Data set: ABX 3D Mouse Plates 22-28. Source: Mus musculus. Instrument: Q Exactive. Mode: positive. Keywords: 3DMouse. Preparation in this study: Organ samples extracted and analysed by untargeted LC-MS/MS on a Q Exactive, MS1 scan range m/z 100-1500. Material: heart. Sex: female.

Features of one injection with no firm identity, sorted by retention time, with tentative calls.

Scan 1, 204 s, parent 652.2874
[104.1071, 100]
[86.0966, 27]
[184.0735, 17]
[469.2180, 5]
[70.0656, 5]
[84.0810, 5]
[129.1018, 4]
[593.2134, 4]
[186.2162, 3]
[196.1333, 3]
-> Fragments with one fitting formula: 104.1071 C5H14NO+, 86.0966 C5H12N+. Commonly read as 104.1071 (choline), though other structures fit.

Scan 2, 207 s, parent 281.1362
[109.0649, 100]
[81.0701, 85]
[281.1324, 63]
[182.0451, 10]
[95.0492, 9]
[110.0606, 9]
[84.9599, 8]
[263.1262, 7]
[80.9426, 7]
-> Fragments with one fitting formula: 110.0606 C6H8NO+, 109.0649 C7H9O+, 95.0492 C6H7O+, 81.0701 C6H9+.

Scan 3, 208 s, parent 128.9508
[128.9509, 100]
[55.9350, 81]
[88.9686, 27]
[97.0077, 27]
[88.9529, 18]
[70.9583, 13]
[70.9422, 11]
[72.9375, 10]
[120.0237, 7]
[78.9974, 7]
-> Likely inorganic or metal-containing ion.

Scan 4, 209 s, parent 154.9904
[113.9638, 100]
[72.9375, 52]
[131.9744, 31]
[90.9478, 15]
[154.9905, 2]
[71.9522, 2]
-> Likely inorganic or metal-containing ion.

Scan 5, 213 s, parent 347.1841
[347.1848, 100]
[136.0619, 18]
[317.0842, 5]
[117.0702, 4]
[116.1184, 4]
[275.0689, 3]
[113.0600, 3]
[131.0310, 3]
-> Fragments with one fitting formula: 136.0619 C5H6N5+, 117.0702 C9H9+, 116.1184 C5H14N3+, 113.0600 C6H9O2+. Commonly read as 136.0619 (protonated adenine), though other structures fit.

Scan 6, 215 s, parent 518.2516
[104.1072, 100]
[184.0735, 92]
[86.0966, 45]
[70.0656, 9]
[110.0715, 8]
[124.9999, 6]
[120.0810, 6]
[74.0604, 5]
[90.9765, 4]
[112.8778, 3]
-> Ion formula probably C24H41NO9P+. Class: Glycerophospholipids.
Fragment ions: 70.0656 C4H8N+ | 74.0604 C3H8NO+ | 86.0966 C5H12N+ | 104.1072 C5H14NO+ | 120.0810 C8H10N+ | 124.9999 C2H6O4P+ | 184.0735 C5H15NO4P+

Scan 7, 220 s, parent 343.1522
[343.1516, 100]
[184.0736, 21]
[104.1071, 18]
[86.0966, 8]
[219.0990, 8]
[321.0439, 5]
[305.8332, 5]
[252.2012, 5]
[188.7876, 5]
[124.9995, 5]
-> Fragments with one fitting formula: 104.1071 C5H14NO+, 86.0966 C5H12N+. Commonly read as 104.1071 (choline), though other structures fit.

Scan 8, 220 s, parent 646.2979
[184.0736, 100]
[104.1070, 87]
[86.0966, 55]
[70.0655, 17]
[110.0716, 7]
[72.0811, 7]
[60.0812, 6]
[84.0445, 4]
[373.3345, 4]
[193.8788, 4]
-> Fragments with one fitting formula: 104.1070 C5H14NO+, 86.0966 C5H12N+, 72.0811 C4H10N+, 70.0655 C4H8N+, 60.0812 C3H10N+. Commonly read as 104.1070 (choline), 70.0655 (proline immonium), though other structures fit. Ranked ion formulas (unconfirmed): C35H45NNaO9+ (86% of fragment height).

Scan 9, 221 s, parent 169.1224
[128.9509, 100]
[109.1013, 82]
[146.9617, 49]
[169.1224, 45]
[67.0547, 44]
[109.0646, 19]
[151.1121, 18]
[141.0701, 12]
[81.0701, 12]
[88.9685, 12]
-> Composition C10H17O2+; not identified further.
Fragment ions: 67.0547 C5H7+ | 81.0701 C6H9+ (C4H8O2 lost) | 109.0646 C7H9O+ (C3H8O lost) | 109.1013 C8H13+ (C2H4O2 lost) | 151.1121 C10H15O+ (H2O lost) | 169.1224 C10H17O2+ (precursor)

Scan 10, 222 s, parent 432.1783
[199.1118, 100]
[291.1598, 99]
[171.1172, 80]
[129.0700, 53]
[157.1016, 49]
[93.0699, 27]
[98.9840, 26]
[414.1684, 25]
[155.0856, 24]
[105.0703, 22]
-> Mass differences fit H2O to 414.1684, C2H8NO4P to 291.1598. Ranked ion formulas (unconfirmed): C19H31NO8P+ (100% of fragment height); C24H27NNaO5+ (100% of fragment height). Assuming C19H31NO8P+: fragment formulas: 414.1684 C19H29NO7P+, 291.1598 C17H23O4+, 199.1118 C14H15O+, 171.1172 C13H15+, 157.1016 C12H13+, 155.0856 C12H11+, 129.0700 C10H9+, 105.0703 C8H9+, 98.9840 H4O4P+, 93.0699 C7H9+.

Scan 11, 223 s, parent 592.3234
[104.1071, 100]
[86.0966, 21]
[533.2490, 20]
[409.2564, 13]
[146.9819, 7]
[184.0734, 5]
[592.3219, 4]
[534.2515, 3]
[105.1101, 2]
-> Ion formula probably C26H52NNaO10P+.
Fragment ions: 86.0966 C5H12N+ | 104.1071 C5H14NO+ | 146.9819 C2H5NaO4P+ | 409.2564 C21H38NaO6+ | 533.2490 C23H43NaO10P+ (C3H9N lost) | 592.3219 C26H52NNaO10P+ (precursor)

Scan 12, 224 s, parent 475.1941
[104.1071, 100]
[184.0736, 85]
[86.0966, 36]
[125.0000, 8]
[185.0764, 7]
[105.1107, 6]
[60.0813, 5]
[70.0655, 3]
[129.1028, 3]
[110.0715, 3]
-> Fragments with one fitting formula: 104.1071 C5H14NO+, 86.0966 C5H12N+. Commonly read as 104.1071 (choline), though other structures fit.

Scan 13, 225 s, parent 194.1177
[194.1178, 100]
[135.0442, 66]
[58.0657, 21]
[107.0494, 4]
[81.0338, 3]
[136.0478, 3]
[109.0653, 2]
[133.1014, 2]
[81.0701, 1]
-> Tentatively (4-carboxyphenyl)methyl-trimethylazanium, C[N+](C)(C)Cc1ccc(C(=O)O)cc1 (C11H16NO2, [M]+).
Fragment ions: 58.0657 C3H8N+ | 81.0338 C5H5O+ | 107.0494 C7H7O+ (C4H9NO lost) | 135.0442 C8H7O2+ (C3H9N lost) | 194.1178 C11H16NO2+ (precursor)
Possible structures for C11H16NO2 [M]+ (probability): (4-carboxyphenyl)methyl-trimethylazanium, C[N+](C)(C)Cc1ccc(C(=O)O)cc1 57% | (3-carboxyphenyl)methyl-trimethylazanium, C[N+](C)(C)Cc1cccc(C(=O)O)c1 6% | none of these 37%

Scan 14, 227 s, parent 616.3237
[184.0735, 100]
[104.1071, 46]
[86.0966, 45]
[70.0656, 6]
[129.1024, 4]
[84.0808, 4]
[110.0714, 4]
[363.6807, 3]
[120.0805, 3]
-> Tentatively the lipid LPC 22:6;O3 (C30H50NO10P, [M+H]+).
Fragment ions: 70.0656 C4H8N+ | 86.0966 C5H12N+ | 104.1071 C5H14NO+ | 184.0735 C5H15NO4P+

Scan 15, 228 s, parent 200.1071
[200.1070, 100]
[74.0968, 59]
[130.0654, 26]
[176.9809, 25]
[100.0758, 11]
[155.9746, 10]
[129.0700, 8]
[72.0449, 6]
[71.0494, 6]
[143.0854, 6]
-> Composition C13H14NO+; not identified further. This scan alone may not settle the call.

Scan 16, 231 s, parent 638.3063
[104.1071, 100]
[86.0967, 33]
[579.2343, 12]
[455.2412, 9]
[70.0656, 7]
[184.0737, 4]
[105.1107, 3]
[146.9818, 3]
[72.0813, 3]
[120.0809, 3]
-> Tentatively the lipid LPC 22:6;O3 (C30H50NO10P, [M+Na]+). This ion alone may not settle the call.
Fragment ions: 70.0656 C4H8N+ | 86.0967 C5H12N+ | 104.1071 C5H14NO+ | 579.2343 C27H41NaO10P+ (C3H9N lost)

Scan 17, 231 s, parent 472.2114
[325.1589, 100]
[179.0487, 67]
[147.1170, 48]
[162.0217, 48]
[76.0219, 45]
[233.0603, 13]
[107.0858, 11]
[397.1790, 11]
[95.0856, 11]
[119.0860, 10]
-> Likely formula C21H33N3O7S ([M+H]+, ion C21H34N3O7S+). Class: Carboxylic acids and derivatives.
Fragment ions: 76.0219 C2H6NS+ | 95.0856 C7H11+ | 107.0858 C8H11+ | 119.0860 C9H11+ | 147.1170 C11H15+ | 162.0217 C5H8NO3S+ | 325.1589 C16H25N2O3S+ | 397.1790 C19H29N2O5S+ (C2H5NO2 lost)

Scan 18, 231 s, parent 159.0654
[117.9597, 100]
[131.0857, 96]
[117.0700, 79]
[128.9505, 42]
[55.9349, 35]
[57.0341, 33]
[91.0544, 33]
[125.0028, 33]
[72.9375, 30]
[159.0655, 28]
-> Composition C7H11O4+; not identified further. This scan alone may not settle the call. Much of the strong signal is not assigned to this ion.

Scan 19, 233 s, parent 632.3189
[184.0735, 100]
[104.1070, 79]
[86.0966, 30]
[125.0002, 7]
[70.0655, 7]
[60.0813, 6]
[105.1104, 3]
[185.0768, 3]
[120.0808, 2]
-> Ion formula probably C30H51NO11P+. This ion alone may not settle the call.
Fragment ions: 60.0813 C3H10N+ | 70.0655 C4H8N+ | 86.0966 C5H12N+ | 104.1070 C5H14NO+ | 125.0002 C2H6O4P+ | 184.0735 C5H15NO4P+

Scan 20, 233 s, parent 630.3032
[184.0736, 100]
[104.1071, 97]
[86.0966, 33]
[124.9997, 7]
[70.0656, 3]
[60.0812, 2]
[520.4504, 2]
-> Ranked ion formulas (unconfirmed): C30H49NO11P+ (79% of fragment height). Top candidate: [M+H]+ of C30H48NO11P. Assuming C30H49NO11P+: fragments: 184.0736 C5H15NO4P+, 124.9997 C2H6O4P+, 104.1071 C5H14NO+, 86.0966 C5H12N+.

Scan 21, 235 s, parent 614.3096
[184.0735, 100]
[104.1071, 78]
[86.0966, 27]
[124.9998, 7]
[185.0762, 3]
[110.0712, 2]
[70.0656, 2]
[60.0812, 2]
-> Ion formula probably C30H49NO10P+.
Fragment ions: 86.0966 C5H12N+ | 104.1071 C5H14NO+ | 124.9998 C2H6O4P+ | 184.0735 C5H15NO4P+

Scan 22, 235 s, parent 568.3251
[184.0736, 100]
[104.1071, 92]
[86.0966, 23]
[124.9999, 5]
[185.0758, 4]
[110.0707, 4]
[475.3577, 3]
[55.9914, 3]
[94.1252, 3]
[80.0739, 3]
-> Tentatively the lipid PC 18:1;O2 (C26H50NO10P, [M+H]+).
Fragment ions: 86.0966 C5H12N+ | 104.1071 C5H14NO+ | 124.9999 C2H6O4P+ | 184.0736 C5H15NO4P+

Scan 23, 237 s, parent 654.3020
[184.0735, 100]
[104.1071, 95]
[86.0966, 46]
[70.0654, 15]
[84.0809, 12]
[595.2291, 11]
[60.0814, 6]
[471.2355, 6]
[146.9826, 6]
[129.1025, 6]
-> Mass differences fit C3H9N to 595.2291. Fragments with one fitting formula: 129.1025 C6H13N2O+, 104.1071 C5H14NO+, 86.0966 C5H12N+, 84.0809 C5H10N+, 70.0654 C4H8N+, 60.0814 C3H10N+. Commonly read as 104.1071 (choline), 70.0654 (proline immonium), though other structures fit. Ranked ion formulas (unconfirmed): C34H44N3O10+ (90% of fragment height).

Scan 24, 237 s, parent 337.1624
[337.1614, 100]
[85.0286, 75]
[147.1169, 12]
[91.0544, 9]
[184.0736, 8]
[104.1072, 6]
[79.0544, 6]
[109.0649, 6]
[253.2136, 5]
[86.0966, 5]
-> Ion formula probably C16H26NaO6+. This ion alone may not settle the call.
Fragment ions: 79.0544 C6H7+ | 85.0286 C4H5O2+ | 91.0544 C7H7+ | 109.0649 C7H9O+ | 147.1169 C11H15+ | 184.0736 C9H12O4+• | 337.1614 C16H26NaO6+ (precursor)

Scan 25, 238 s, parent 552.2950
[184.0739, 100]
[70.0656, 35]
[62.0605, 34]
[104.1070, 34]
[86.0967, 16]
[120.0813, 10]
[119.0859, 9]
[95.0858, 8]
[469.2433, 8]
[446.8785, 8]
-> Fragments with one fitting formula: 120.0813 C8H10N+, 119.0859 C9H11+, 104.1070 C5H14NO+, 95.0858 C7H11+, 86.0967 C5H12N+, 70.0656 C4H8N+, 62.0605 C2H8NO+. Commonly read as 104.1070 (choline), 70.0656 (proline immonium), though other structures fit. Ranked ion formulas (unconfirmed): C25H47NO10P+ (87% of fragment height).

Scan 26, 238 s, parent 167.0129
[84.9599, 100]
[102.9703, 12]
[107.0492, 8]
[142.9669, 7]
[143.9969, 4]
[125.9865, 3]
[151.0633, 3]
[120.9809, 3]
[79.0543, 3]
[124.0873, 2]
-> Likely calcium adduct ion: CaC5H7N2O2+.

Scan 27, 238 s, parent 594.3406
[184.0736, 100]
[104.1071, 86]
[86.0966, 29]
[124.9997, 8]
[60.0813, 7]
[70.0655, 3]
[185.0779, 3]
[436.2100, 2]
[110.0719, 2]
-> Ion formula probably C28H53NO10P+. This scan alone may not settle the call.
Fragment ions: 60.0813 C3H10N+ | 86.0966 C5H12N+ | 104.1071 C5H14NO+ | 124.9997 C2H6O4P+ | 184.0736 C5H15NO4P+

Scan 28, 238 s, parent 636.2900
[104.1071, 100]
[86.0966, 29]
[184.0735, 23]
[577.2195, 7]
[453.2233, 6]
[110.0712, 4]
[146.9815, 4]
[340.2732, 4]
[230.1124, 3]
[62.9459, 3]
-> Ion formula probably C30H48NNaO10P+. Class: Glycerophospholipids. This ion alone may not settle the call.
Fragment ions: 86.0966 C5H12N+ | 104.1071 C5H14NO+ | 146.9815 C2H5NaO4P+ | 577.2195 C27H39NaO10P+ (C3H9N lost)

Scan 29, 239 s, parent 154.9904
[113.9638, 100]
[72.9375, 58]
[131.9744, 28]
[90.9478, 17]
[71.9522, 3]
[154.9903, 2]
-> Likely inorganic or metal-containing ion.

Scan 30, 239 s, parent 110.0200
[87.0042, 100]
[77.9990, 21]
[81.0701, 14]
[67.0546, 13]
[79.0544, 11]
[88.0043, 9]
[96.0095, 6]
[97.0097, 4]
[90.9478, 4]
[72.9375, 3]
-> Likely magnesium adduct ion: MgC2H4N3O+. This scan alone may not settle the call.

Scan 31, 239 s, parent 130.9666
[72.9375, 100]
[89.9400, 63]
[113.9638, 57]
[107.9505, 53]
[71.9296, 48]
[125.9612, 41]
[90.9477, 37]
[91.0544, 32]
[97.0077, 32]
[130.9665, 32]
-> Likely iron adduct ion: FeC2H5NO2+.

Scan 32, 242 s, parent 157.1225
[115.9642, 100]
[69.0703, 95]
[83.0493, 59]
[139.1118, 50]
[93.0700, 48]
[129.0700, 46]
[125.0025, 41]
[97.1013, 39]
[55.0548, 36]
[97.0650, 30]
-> Likely formula C9H16O2 ([M+H]+, ion C9H17O2+).
Fragment ions: 55.0548 C4H7+ | 69.0703 C5H9+ (C4H8O2 lost) | 83.0493 C5H7O+ (C4H10O lost) | 93.0700 C7H9+ (C2H8O2 lost) | 97.0650 C6H9O+ (C3H8O lost) | 97.1013 C7H13+ (C2H4O2 lost) | 139.1118 C9H15O+ (H2O lost)
Possible structures for C9H16O2 [M+H]+ (probability): Delta-nonalactone, CCCCC1CCCC(=O)O1 10% | none of these 90%

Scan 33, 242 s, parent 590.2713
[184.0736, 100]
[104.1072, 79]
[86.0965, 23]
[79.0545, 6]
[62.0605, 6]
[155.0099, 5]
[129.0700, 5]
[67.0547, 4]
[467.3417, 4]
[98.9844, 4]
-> Fragments with one fitting formula: 104.1072 C5H14NO+, 86.0965 C5H12N+, 79.0545 C6H7+, 62.0605 C2H8NO+. Commonly read as 104.1072 (choline), though other structures fit.

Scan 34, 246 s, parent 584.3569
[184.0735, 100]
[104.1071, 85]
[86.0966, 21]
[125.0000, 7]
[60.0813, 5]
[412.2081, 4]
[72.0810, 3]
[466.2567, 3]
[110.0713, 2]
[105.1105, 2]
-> Fragments with one fitting formula: 104.1071 C5H14NO+, 86.0966 C5H12N+, 60.0813 C3H10N+. Commonly read as 104.1071 (choline), though other structures fit.
